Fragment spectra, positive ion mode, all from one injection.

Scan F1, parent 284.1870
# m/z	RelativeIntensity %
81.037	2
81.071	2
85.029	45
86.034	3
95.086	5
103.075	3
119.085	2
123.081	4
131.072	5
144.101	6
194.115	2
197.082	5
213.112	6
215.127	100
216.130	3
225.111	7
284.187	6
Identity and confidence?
Ion formula C15H26NO4+; adduct and structure open. A better scan would help confirm this. RT 3.3 min.

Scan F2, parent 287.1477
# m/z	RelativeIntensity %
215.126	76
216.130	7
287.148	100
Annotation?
Likely formula C12H24O6 ([M+Na]+, ion C12H24NaO6+). Class: Carboxylic acids and derivatives. RT 3.3 min.
Chance of each structure for C12H24O6 [M+Na]+: 3-[2-[2-(2-propoxyethoxy)ethoxy]ethoxy]propanoic acid, CCCOCCOCCOCCOCCC(=O)O (41%); CC(O)COC(C)COC(C)COC(C)C(=O)O (in silico) (4%); not listed (55%)
Annotated peaks: 215.126 C9H20NaO4+ loss of C3H4O2; 287.148 C12H24NaO6+ precursor

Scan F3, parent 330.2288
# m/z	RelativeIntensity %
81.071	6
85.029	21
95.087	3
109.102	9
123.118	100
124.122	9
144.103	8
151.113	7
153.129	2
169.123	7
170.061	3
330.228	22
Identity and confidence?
Ion formula C17H32NO5+; adduct and structure open. Class: Fatty Acyls. A better scan would help confirm this. RT 3.4 min.
Annotated peaks: 81.071 C6H9+; 85.029 C4H5O2+; 109.102 C8H13+; 123.118 C9H15+; 144.103 C7H14NO2+; 151.113 C10H15O+; 169.123 C10H17O2+; 330.228 C17H32NO5+ precursor

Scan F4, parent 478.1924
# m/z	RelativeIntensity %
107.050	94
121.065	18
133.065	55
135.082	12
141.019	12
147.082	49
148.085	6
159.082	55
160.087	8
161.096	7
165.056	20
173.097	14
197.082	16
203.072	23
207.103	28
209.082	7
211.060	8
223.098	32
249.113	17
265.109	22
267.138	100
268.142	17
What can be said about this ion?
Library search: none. Ranked ion formulas (unconfirmed): C20H32NO12+ 0.35. By mass alone: 135.082 C9H11O+. RT 3.5 min.

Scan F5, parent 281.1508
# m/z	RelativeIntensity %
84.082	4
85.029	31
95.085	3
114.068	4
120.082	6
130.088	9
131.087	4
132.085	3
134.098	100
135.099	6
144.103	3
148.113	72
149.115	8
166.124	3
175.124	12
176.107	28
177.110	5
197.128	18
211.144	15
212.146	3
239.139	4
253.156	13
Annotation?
Likely formula C14H20N2O4 ([M+H]+, ion C14H21N2O4+). RT 3.7 min.
Chance of each structure for C14H20N2O4 [M+H]+: CC(=O)NC(CCCCn1c(C)ccc1C=O)C(=O)O (in silico) (17%); not listed (83%)
Annotated peaks: 85.029 C4H5O2+; 120.082 C8H10N+; 130.088 C6H12NO2+; 131.087 C10H11+; 134.098 C9H12N+; 148.113 C10H14N+; 175.124 C11H15N2+; 176.107 C11H14NO+; 197.128 C10H17N2O2+ loss of C4H4O2; 211.144 C11H19N2O2+ loss of C3H2O2; 239.139 C12H19N2O3+ loss of C2H2O; 253.156 C13H21N2O3+ loss of CO

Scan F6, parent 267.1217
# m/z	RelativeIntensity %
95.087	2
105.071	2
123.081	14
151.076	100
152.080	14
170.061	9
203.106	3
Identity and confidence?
Tentative composition C14H19O5+. A better scan would help confirm this. RT 3.8 min.
Annotated peaks: 123.081 C8H11O+; 151.076 C9H11O2+

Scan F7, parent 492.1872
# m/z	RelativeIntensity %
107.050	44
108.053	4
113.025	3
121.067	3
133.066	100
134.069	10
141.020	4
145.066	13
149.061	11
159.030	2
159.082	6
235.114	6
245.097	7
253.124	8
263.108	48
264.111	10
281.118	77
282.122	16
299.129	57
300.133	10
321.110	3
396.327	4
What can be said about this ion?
Tentatively Enterolactone 3''-glucuronide, O=C1OCC(Cc2cccc(OC3OC(C(=O)O)C(O)C(O)C3O)c2)C1Cc1cccc(O)c1 or a related isomer (C24H26O10, [M+NH4]+). Class: Lignan glycosides. RT 3.8 min.
Chance of each structure for C24H26O10 [M+NH4]+: Enterolactone 3''-glucuronide, O=C1OCC(Cc2cccc(OC3OC(C(=O)O)C(O)C(O)C3O)c2)C1Cc1cccc(O)c1 (26%); Enterolactone 3'-glucuronide, O=C1OCC(Cc2cccc(O)c2)C1Cc1cccc(OC2OC(C(=O)O)C(O)C(O)C2O)c1 (24%); not listed (50%)
Annotated peaks: 107.050 C7H7O+; 133.066 C9H9O+; 141.020 C6H5O4+; 145.066 C10H9O+; 149.061 C9H9O2+; 159.082 C11H11O+; 235.114 C17H15O+; 245.097 C18H13O+; 253.124 C17H17O2+; 263.108 C18H15O2+; 281.118 C18H17O3+; 299.129 C18H19O4+

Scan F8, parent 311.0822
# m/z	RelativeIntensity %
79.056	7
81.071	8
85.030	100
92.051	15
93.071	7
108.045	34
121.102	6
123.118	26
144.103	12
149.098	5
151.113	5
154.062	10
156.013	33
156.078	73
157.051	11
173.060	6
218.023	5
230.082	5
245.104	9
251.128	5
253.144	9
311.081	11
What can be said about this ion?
[M+H]+ of C12H14N4O4S; best candidate, uncertain: Sulfadimethoxine, COc1cc(NS(=O)(=O)c2ccc(N)cc2)nc(OC)n1. Class: Benzene and substituted derivatives. RT 3.9 min.
Chance of each structure for C12H14N4O4S [M+H]+: Sulfadimethoxine, COc1cc(NS(=O)(=O)c2ccc(N)cc2)nc(OC)n1 (58%); sulphamoprine, COc1cc(OC)nc(NS(=O)(=O)c2ccc(N)cc2)n1 (15%); Sulfadoxine, COc1ncnc(NS(=O)(=O)c2ccc(N)cc2)c1OC (10%); not listed (17%)
Annotated peaks: 79.056 C6H7+; 81.071 C6H9+; 85.030 C4H5O2+; 92.051 C6H6N+; 93.071 C7H9+; 108.045 C6H6NO+; 121.102 C9H13+; 123.118 C9H15+; 149.098 C10H13O+; 151.113 C10H15O+; 154.062 C6H8N3O2+; 156.013 C6H6NO2S+; 156.078 C6H10N3O2+; 245.104 C12H13N4O2+ loss of H2O2S; 311.081 C12H15N4O4S+ precursor

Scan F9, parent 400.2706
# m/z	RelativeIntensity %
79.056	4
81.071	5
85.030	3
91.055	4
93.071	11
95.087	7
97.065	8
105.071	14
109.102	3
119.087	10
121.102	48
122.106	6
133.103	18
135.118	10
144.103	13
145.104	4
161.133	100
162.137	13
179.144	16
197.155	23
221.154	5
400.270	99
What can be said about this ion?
A weak lead: CAR 14:2;O2, C21H37NO6, [M+H]+. RT 4.0 min.
Annotated peaks: 81.071 C6H9+; 93.071 C7H9+; 95.087 C7H11+; 97.065 C6H9O+; 105.071 C8H9+; 119.087 C9H11+; 121.102 C9H13+; 133.103 C10H13+; 135.118 C10H15+; 144.103 C7H14NO2+; 161.133 C12H17+; 179.144 C12H19O+; 197.155 C12H21O2+; 221.154 C14H21O2+; 400.270 C21H38NO6+ precursor

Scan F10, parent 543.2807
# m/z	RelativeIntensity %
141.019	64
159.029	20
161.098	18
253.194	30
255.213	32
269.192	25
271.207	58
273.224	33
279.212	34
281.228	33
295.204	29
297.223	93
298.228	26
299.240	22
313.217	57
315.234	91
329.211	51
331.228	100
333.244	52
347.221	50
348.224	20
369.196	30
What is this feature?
Tentative composition C27H43O11+. A better scan would help confirm this. RT 4.0 min.
Chance of each structure for C27H42O11 [M+H]+: Cortolone-3-glucuronide, CC12CC(OC3OC(C(=O)O)C(O)C(O)C3O)CCC1CCC1C2C(=O)CC2(C)C1CCC2(O)C(O)CO (17%); CC12CCC(O)CC1CCC1C2C(O)CC2(C)C1CCC2(O)C(=O)COC1OC(C(=O)O)C(O)C(O)C1O (7%); CC12CCC(OC3OC(C(=O)O)C(O)C(O)C3O)CC1CCC1C2C(=O)CC2(C)C1CCC2(O)C(O)CO (6%); CC12CCC(O)CC1CCC1C2C(=O)CC2(C)C1CCC2(OC(=O)C(O)C(O)C(O)C(O)CO)C(=O)CO (3%); not listed (67%)
Annotated peaks: 141.019 C6H5O4+; 159.029 C6H7O5+; 161.098 C11H13O+; 255.213 C19H27+; 269.192 C19H25O+; 271.207 C19H27O+; 273.224 C19H29O+; 279.212 C21H27+; 281.228 C21H29+; 297.223 C21H29O+; 299.240 C21H31O+; 313.217 C21H29O2+; 315.234 C21H31O2+; 329.211 C21H29O3+; 331.228 C21H31O3+; 333.244 C21H33O3+; 369.196 C19H29O7+

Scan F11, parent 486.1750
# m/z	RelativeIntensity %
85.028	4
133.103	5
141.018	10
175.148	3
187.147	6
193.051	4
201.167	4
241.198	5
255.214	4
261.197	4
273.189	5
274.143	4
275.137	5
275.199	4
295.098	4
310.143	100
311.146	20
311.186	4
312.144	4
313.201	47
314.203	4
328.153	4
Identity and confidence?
Tentative composition C23H29NNaO9+. This ion alone may not settle the call. RT 4.1 min.
Annotated peaks: 85.028 C4H5O2+; 133.103 C10H13+; 193.051 C10H9O4+; 241.198 C18H25+; 273.189 C18H25O2+; 310.143 C17H21NNaO3+; 328.153 C17H23NNaO4+

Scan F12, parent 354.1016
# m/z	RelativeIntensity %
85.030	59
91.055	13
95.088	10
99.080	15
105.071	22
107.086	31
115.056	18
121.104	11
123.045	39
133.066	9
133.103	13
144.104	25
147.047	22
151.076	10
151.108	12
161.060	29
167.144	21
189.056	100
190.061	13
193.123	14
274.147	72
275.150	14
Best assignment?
Likely formula C16H19NO6S ([M+H]+, ion C16H20NO6S+). A better scan would help confirm this. RT 4.1 min.
Chance of each structure for C16H19NO6S [M+H]+: O=C(C=CC=Cc1ccc(O)c(OS(=O)(=O)O)c1)N1CCCCC1 (in silico) (8%); O=C(C=CC=Cc1ccc(OS(=O)(=O)O)c(O)c1)N1CCCCC1 (in silico) (6%); not listed (86%)
Annotated peaks: 85.030 C4H5O2+; 91.055 C7H7+; 99.080 C6H11O+; 105.071 C8H9+; 107.086 C8H11+; 115.056 C9H7+; 123.045 C7H7O2+; 133.066 C9H9O+; 133.103 C10H13+; 144.104 C7H14NO2+; 151.076 C9H11O2+; 161.060 C10H9O2+; 189.056 C11H9O3+; 193.123 C12H17O2+; 274.147 C16H20NO3+ loss of SO3

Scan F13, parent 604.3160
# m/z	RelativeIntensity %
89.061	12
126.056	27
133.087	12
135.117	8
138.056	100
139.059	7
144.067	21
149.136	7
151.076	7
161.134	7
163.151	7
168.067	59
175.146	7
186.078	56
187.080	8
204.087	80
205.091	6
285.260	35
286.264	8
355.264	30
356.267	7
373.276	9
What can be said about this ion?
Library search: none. No formula scored well. By mass alone: 161.134 C12H17+, 89.061 C4H9O2+. RT 4.2 min.

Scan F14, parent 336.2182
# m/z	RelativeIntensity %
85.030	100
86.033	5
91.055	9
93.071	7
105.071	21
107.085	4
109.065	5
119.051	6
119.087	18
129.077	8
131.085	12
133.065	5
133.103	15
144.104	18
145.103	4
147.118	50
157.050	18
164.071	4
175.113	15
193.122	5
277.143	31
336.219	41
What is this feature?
A weak lead: CAR 12:4, C19H29NO4, [M+H]+. RT 4.3 min.
Annotated peaks: 85.030 C4H5O2+; 91.055 C7H7+; 93.071 C7H9+; 105.071 C8H9+; 107.085 C8H11+; 109.065 C7H9O+; 119.051 C8H7O+; 119.087 C9H11+; 131.085 C10H11+; 133.065 C9H9O+; 133.103 C10H13+; 144.104 C7H14NO2+; 145.103 C11H13+; 147.118 C11H15+; 157.050 C7H9O4+; 175.113 C12H15O+; 277.143 C16H21O4+ loss of C3H9N; 336.219 C19H30NO4+ precursor

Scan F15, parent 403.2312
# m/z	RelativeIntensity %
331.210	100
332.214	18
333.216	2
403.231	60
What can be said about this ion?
Likely formula C18H36O8 ([M+Na]+, ion C18H36NaO8+). RT 4.3 min.
Chance of each structure for C18H36O8 [M+Na]+: CC(O)COC(C)COC(C)COC(C)COC(C)COCCC(=O)O (30%); CCC(C)COCCOCCOCCOCCOCCOCCC(=O)O (12%); CC(O)COC(C)COC(C)COC(C)COC(C)COC(C)C(=O)O (in silico) (3%); not listed (55%)
Annotated peaks: 331.210 C15H32NaO6+ loss of C3H4O2; 403.231 C18H36NaO8+ precursor

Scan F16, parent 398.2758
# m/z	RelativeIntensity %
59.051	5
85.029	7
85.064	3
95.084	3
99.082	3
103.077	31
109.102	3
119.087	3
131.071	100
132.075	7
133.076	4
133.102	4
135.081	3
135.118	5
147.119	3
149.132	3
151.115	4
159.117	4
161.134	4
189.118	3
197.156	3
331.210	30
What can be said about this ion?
Likely formula C18H36O8 ([M+NH4]+, ion C18H40NO8+). This ion alone may not settle the call. RT 4.3 min.
Annotated peaks: 59.051 C3H7O+; 85.029 C4H5O2+; 103.077 C5H11O2+; 131.071 C6H11O3+; 135.118 C10H15+; 159.117 C12H15+

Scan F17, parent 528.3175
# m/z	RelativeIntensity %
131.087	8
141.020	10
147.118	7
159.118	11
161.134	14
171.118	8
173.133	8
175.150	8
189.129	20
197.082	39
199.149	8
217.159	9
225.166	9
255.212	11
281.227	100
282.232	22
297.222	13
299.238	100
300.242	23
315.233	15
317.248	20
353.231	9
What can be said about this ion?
Likely formula C27H42O9 ([M+NH4]+, ion C27H46NO9+). A better scan would help confirm this. RT 4.3 min.
Annotated peaks: 131.087 C10H11+; 141.020 C6H5O4+; 147.118 C11H15+; 159.118 C12H15+; 161.134 C12H17+; 171.118 C13H15+; 173.133 C13H17+; 175.150 C13H19+; 189.129 C13H17O+; 197.082 C10H13O4+; 199.149 C15H19+; 217.159 C15H21O+; 225.166 C17H21+; 255.212 C19H27+; 281.227 C21H29+; 299.238 C21H31O+; 315.233 C21H31O2+; 317.248 C21H33O2+

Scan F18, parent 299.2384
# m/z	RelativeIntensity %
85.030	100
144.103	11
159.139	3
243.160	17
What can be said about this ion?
Ion formula C21H31O+; adduct and structure open. A better scan would help confirm this. Much of the strong signal is not assigned to this ion. RT 4.3 min.

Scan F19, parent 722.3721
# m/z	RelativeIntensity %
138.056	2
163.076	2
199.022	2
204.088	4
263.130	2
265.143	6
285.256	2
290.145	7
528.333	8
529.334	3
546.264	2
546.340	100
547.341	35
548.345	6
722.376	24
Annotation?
Likely formula C35H57NO13 ([M+Na]+, ion C35H57NNaO13+). This ion alone may not settle the call. RT 4.4 min.

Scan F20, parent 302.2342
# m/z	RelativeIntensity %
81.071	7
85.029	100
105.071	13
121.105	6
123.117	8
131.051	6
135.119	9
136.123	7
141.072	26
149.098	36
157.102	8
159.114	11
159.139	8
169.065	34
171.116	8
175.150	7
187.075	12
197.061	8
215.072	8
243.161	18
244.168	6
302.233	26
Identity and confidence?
Tentative composition C16H32NO4+. Class: Fatty Acyls. RT 4.5 min.
Annotated peaks: 81.071 C6H9+; 85.029 C4H5O2+; 105.071 C8H9+; 123.117 C9H15+; 131.051 C9H7O+; 135.119 C10H15+; 141.072 C11H9+; 149.098 C10H13O+; 157.102 C12H13+; 159.139 C9H19O2+; 175.150 C13H19+; 243.161 C13H23O4+ loss of C3H9N; 302.233 C16H32NO4+ precursor

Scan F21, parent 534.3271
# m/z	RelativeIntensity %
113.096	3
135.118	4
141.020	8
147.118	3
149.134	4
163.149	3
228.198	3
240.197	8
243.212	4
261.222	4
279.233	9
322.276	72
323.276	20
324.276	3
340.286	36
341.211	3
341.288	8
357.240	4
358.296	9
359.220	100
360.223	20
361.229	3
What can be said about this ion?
Tentative composition C26H48NO10+. A better scan would help confirm this. RT 4.5 min.

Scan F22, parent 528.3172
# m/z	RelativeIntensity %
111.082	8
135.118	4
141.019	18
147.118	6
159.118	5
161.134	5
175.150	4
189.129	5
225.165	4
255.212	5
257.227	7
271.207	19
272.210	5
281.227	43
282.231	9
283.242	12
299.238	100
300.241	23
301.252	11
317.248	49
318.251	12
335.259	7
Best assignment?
Likely formula C27H42O9 ([M+NH4]+, ion C27H46NO9+). Class: Steroids and steroid derivatives. A better scan would help confirm this. RT 4.6 min.
Chance of each structure for C27H42O9 [M+NH4]+: 17alpha-hydroxypregnanolone glucuronide, CC(=O)C1(O)CCC2C3CCC4CC(OC5OC(C(=O)O)C(O)C(O)C5O)CCC4(C)C3CCC21C (18%); not listed (82%)
Annotated peaks: 111.082 C7H11O+; 135.118 C10H15+; 141.019 C6H5O4+; 147.118 C11H15+; 159.118 C12H15+; 161.134 C12H17+; 175.150 C13H19+; 189.129 C13H17O+; 225.165 C17H21+; 255.212 C19H27+; 257.227 C19H29+; 271.207 C19H27O+; 281.227 C21H29+; 283.242 C21H31+; 299.238 C21H31O+; 317.248 C21H33O2+; 335.259 C21H35O3+

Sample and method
Organism or sample type: Homo sapiens
Instrument: maXis
Sample metadata: treatment: after probiotic supplement; material: urine; method: C18 RP-UHPLC, positive, Bruker maXis Impact; clinical group: pregnant
Project: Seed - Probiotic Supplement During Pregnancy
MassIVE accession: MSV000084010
